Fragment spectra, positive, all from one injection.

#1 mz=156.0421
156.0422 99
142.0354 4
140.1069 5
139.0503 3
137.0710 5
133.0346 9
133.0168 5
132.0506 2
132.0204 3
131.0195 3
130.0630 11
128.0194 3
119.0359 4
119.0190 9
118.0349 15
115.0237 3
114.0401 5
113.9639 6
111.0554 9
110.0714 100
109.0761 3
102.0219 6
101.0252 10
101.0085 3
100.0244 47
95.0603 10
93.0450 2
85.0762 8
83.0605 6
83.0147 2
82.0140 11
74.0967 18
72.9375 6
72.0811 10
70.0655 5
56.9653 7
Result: Likely inorganic or metal-containing ion. This scan alone may not settle the call. Estimated probability 0.78. RT 0.3 min.

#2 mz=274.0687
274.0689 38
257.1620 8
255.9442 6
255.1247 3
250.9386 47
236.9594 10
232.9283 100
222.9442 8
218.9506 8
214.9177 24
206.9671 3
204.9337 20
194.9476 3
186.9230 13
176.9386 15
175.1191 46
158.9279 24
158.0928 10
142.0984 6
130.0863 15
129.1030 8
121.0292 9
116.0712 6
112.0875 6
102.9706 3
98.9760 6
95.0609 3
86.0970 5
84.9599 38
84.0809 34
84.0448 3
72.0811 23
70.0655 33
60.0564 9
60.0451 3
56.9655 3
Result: Low-mass fragments fit 158.0928 C6H12N3O2+, 130.0863 C6H12NO2+, 116.0712 C5H10NO2+, 86.0970 C5H12N+, 84.0809 C5H10N+, 72.0811 C4H10N+, 70.0655 C4H8N+. Commonly read as 84.0809 (lysine or pipecolate immonium), 70.0655 (proline immonium), though other structures fit. No confident formula. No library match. RT 0.3 min.

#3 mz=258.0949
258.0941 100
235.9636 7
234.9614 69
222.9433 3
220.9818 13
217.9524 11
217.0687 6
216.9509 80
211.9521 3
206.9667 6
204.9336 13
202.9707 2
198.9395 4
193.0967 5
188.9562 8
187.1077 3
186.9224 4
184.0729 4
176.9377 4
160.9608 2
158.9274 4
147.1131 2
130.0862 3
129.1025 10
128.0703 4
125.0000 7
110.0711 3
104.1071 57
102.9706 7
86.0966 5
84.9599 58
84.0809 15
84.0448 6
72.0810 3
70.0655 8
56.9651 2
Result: Low-mass fragments fit 104.1071 C5H14NO+, 86.0966 C5H12N+, 84.0809 C5H10N+, 84.0448 C4H6NO+, 70.0655 C4H8N+. Commonly read as 104.1071 (choline), 84.0809 (lysine or pipecolate immonium), though other structures fit. No confident formula. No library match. RT 0.3 min.

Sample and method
Organism: Rattus norvegicus
Mass spectrometer: Q Exactive
Preparation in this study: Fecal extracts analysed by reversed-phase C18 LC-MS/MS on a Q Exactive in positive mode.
This injection: material: feces; setting: normal light-dark cycle; treatment: control diet
Study: ONR Primary - Rat - fecal
